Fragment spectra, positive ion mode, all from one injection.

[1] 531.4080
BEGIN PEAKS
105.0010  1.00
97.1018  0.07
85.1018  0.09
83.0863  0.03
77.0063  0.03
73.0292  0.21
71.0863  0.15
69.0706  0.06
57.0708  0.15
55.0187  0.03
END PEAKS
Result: Small ions: 97.1018 C7H13+, 85.1018 C6H13+, 73.0292 C3H5O2+, 71.0863 C5H11+, 69.0706 C5H9+, 57.0708 C4H9+. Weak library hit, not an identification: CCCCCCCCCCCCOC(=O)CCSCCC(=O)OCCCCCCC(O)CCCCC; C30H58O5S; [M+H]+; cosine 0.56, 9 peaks. tR 67.6 min.

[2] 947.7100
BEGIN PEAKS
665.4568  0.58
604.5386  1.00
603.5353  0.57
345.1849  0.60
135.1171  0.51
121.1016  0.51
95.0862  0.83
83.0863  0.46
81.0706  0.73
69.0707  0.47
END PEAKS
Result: Small ions: 121.1016 C9H13+, 95.0862 C7H11+, 83.0863 C6H11+, 81.0706 C6H9+, 69.0707 C5H9+. tR 67.9 min.

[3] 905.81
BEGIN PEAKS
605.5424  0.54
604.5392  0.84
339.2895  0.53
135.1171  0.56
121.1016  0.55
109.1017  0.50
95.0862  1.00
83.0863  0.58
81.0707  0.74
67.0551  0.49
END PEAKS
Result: Small ions: 121.1016 C9H13+, 109.1017 C8H13+, 95.0862 C7H11+, 83.0863 C6H11+, 81.0707 C6H9+, 67.0551 C5H7+. tR 68.2 min.

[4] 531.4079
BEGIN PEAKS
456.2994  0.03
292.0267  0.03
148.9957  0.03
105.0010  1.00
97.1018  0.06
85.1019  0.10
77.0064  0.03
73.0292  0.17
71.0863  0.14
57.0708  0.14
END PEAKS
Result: Small ions: 97.1018 C7H13+, 85.1019 C6H13+, 73.0292 C3H5O2+, 71.0863 C5H11+, 57.0708 C4H9+. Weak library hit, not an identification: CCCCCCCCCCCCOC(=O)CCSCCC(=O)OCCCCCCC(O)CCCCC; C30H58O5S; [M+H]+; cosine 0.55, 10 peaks. tR 68.4 min.

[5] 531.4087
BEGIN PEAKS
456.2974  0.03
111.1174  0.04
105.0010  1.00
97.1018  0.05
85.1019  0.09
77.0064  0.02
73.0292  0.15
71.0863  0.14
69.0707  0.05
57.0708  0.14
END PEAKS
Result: Small ions: 85.1019 C6H13+, 73.0292 C3H5O2+, 71.0863 C5H11+, 69.0707 C5H9+, 57.0708 C4H9+. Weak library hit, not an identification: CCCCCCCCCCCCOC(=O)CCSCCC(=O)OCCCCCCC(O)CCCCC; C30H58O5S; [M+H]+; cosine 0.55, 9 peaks. tR 68.0 min.

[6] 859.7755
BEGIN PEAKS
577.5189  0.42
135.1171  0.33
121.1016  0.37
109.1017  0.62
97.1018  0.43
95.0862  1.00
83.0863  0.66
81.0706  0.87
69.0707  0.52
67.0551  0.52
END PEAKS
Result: Small ions: 121.1016 C9H13+, 109.1017 C8H13+, 97.1018 C7H13+, 95.0862 C7H11+, 83.0863 C6H11+, 81.0706 C6H9+, 69.0707 C5H9+, 67.0551 C5H7+. tR 68.0 min.

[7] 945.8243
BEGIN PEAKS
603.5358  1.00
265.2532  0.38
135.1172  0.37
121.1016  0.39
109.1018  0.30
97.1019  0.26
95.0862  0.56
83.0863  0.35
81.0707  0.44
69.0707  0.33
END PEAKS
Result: Small ions: 121.1016 C9H13+, 109.1018 C8H13+, 97.1019 C7H13+, 95.0862 C7H11+, 83.0863 C6H11+, 81.0707 C6H9+, 69.0707 C5H9+. tR 67.8 min.

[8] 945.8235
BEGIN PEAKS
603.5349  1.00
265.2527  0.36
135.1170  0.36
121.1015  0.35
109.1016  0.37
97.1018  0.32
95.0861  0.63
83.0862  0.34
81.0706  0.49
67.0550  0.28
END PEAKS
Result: Small ions: 121.1015 C9H13+, 109.1016 C8H13+, 97.1018 C7H13+, 95.0861 C7H11+, 83.0862 C6H11+, 81.0706 C6H9+, 67.0550 C5H7+. tR 67.1 min.

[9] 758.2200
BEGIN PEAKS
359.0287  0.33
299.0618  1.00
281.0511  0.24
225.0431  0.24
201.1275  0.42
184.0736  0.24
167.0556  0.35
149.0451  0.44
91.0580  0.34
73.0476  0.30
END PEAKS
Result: No confident match or formula. tR 67.9 min.

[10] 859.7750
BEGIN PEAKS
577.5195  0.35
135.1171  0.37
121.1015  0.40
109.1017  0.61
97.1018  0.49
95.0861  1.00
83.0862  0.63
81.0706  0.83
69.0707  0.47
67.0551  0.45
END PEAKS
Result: Small ions: 121.1015 C9H13+, 109.1017 C8H13+, 97.1018 C7H13+, 95.0861 C7H11+, 83.0862 C6H11+, 81.0706 C6H9+, 69.0707 C5H9+, 67.0551 C5H7+. tR 67.3 min.

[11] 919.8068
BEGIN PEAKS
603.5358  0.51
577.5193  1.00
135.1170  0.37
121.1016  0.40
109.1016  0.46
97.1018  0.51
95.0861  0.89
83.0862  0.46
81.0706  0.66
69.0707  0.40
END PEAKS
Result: Small ions: 121.1016 C9H13+, 109.1016 C8H13+, 97.1018 C7H13+, 95.0861 C7H11+, 83.0862 C6H11+, 81.0706 C6H9+, 69.0707 C5H9+. tR 67.5 min.

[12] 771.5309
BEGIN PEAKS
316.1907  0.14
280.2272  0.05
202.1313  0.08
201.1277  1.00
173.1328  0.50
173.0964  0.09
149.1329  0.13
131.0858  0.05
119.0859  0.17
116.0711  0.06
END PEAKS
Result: Small ions: 173.1328 C13H17+, 131.0858 C10H11+, 119.0859 C9H11+, 116.0711 C5H10NO2+. tR 67.0 min.

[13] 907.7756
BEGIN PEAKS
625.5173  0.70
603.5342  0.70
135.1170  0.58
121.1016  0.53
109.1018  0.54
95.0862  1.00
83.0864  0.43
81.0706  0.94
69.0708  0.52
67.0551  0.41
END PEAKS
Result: Small ions: 121.1016 C9H13+, 109.1018 C8H13+, 95.0862 C7H11+, 83.0864 C6H11+, 81.0706 C6H9+, 69.0708 C5H9+, 67.0551 C5H7+. tR 68.4 min.

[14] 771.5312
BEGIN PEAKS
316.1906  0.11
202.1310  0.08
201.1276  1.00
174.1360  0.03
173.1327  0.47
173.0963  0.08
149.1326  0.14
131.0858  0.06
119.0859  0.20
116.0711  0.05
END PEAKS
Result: Small ions: 173.1327 C13H17+, 131.0858 C10H11+, 119.0859 C9H11+. tR 67.7 min.

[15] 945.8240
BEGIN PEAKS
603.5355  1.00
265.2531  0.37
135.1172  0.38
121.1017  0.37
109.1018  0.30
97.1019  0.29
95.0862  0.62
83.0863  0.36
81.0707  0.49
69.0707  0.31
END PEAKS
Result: Small ions: 121.1017 C9H13+, 109.1018 C8H13+, 97.1019 C7H13+, 95.0862 C7H11+, 83.0863 C6H11+, 81.0707 C6H9+, 69.0707 C5H9+. tR 68.4 min.

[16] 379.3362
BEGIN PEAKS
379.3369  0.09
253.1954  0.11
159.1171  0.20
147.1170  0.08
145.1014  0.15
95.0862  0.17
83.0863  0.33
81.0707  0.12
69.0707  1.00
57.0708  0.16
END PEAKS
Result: Small ions: 159.1171 C12H15+, 147.1170 C11H15+, 145.1014 C11H13+, 95.0862 C7H11+, 83.0863 C6H11+, 81.0707 C6H9+, 69.0707 C5H9+, 57.0708 C4H9+. tR 68.5 min.

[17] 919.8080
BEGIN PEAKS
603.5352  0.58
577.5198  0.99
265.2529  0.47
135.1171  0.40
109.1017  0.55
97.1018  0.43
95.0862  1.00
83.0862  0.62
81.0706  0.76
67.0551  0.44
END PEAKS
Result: Small ions: 109.1017 C8H13+, 97.1018 C7H13+, 95.0862 C7H11+, 83.0862 C6H11+, 81.0706 C6H9+, 67.0551 C5H7+. tR 68.6 min.

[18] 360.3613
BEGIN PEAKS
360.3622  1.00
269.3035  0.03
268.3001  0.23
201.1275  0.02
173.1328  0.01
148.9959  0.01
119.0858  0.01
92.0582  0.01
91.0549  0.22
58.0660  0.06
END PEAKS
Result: Small ions: 91.0549 C7H7+, 58.0660 C3H8N+. Possible markers: 91.0549 (benzyl or tropylium). tR 67.8 min.

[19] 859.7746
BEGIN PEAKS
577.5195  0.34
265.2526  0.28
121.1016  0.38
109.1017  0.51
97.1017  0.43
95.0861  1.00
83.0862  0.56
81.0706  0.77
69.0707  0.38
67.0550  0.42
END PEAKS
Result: Small ions: 121.1016 C9H13+, 109.1017 C8H13+, 97.1017 C7H13+, 95.0861 C7H11+, 83.0862 C6H11+, 81.0706 C6H9+, 69.0707 C5H9+, 67.0550 C5H7+. tR 67.7 min.

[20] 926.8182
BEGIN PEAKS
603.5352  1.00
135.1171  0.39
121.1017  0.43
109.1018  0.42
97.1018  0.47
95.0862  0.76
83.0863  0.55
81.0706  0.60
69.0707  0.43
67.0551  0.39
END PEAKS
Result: Small ions: 121.1017 C9H13+, 109.1018 C8H13+, 97.1018 C7H13+, 95.0862 C7H11+, 83.0863 C6H11+, 81.0706 C6H9+, 69.0707 C5H9+, 67.0551 C5H7+. tR 67.7 min.

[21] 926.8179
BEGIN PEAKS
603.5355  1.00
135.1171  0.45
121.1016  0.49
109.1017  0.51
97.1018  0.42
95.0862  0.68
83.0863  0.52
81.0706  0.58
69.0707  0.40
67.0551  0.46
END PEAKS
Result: Small ions: 121.1016 C9H13+, 109.1017 C8H13+, 97.1018 C7H13+, 95.0862 C7H11+, 83.0863 C6H11+, 81.0706 C6H9+, 69.0707 C5H9+, 67.0551 C5H7+. tR 68.5 min.

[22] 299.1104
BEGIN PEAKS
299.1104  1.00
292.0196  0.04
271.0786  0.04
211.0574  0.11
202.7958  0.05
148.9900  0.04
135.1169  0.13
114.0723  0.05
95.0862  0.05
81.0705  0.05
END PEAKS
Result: Small ions: 95.0862 C7H11+, 81.0705 C6H9+. tR 67.3 min.

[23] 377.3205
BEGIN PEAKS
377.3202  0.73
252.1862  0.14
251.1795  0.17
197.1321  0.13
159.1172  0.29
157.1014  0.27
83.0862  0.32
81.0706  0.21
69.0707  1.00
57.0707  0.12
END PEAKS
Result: Small ions: 159.1172 C12H15+, 157.1014 C12H13+, 83.0862 C6H11+, 81.0706 C6H9+, 69.0707 C5H9+, 57.0707 C4H9+. tR 68.1 min.

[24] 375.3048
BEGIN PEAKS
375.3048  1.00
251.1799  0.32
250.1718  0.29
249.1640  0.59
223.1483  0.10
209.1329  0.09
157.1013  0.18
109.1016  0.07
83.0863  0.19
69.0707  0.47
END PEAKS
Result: Small ions: 157.1013 C12H13+, 109.1016 C8H13+, 83.0863 C6H11+, 69.0707 C5H9+. tR 67.8 min.

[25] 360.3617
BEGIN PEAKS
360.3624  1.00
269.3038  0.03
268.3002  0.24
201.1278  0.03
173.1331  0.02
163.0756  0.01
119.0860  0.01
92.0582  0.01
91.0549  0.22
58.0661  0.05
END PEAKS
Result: Small ions: 119.0860 C9H11+, 91.0549 C7H7+, 58.0661 C3H8N+. Possible markers: 91.0549 (benzyl or tropylium). tR 67.1 min.

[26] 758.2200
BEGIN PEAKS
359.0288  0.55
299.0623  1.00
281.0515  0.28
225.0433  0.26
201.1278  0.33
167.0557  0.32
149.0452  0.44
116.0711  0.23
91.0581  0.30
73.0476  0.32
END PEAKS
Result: Small ions: 149.0452 C5H9O5+, 116.0711 C5H10NO2+. tR 68.3 min.

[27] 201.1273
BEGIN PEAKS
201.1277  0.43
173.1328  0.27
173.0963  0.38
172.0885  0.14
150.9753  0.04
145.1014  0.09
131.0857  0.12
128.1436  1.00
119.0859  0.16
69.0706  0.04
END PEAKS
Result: Small ions: 173.1328 C13H17+, 145.1014 C11H13+, 131.0857 C10H11+, 128.1436 C8H18N+, 119.0859 C9H11+. tR 68.1 min.

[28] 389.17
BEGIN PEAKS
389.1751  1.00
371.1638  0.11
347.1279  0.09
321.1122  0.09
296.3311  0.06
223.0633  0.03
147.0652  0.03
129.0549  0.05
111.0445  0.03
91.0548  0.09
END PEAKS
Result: Small ions: 111.0445 C6H7O2+, 91.0548 C7H7+. Possible markers: 91.0548 (benzyl or tropylium). tR 67.9 min.

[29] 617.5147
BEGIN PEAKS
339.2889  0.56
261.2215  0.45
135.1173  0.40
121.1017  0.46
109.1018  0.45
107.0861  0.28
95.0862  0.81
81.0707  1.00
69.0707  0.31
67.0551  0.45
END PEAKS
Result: Small ions: 121.1017 C9H13+, 109.1018 C8H13+, 107.0861 C8H11+, 95.0862 C7H11+, 81.0707 C6H9+, 69.0707 C5H9+, 67.0551 C5H7+. tR 68.4 min.

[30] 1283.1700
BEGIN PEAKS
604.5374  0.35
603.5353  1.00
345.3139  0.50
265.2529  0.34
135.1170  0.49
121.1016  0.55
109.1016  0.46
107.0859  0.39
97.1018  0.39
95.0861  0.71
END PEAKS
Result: Small ions: 121.1016 C9H13+, 109.1016 C8H13+, 107.0859 C8H11+, 97.1018 C7H13+, 95.0861 C7H11+. tR 67.7 min.

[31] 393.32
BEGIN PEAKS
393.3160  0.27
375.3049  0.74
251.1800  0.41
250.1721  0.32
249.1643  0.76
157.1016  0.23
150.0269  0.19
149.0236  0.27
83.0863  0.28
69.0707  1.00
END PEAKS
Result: Small ions: 157.1016 C12H13+, 83.0863 C6H11+, 69.0707 C5H9+. tR 67.2 min.

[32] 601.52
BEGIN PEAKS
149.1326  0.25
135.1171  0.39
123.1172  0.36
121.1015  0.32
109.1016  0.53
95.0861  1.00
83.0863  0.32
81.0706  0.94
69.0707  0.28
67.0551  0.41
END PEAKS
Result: Small ions: 123.1172 C9H15+, 121.1015 C9H13+, 109.1016 C8H13+, 95.0861 C7H11+, 83.0863 C6H11+, 81.0706 C6H9+, 69.0707 C5H9+, 67.0551 C5H7+. tR 68.3 min.

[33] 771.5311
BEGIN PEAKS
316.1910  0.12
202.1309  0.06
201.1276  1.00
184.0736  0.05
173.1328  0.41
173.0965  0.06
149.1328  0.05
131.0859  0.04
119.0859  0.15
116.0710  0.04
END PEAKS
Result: Small ions: 173.1328 C13H17+, 119.0859 C9H11+. tR 68.5 min.

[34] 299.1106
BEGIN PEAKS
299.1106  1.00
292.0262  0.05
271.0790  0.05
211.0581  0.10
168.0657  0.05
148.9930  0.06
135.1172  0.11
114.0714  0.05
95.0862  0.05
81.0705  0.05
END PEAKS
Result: Small ions: 95.0862 C7H11+, 81.0705 C6H9+. tR 67.7 min.

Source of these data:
Source: Aspergillus aculeatus
MS platform: Q Exactive
Title: FAC-MS A terreus
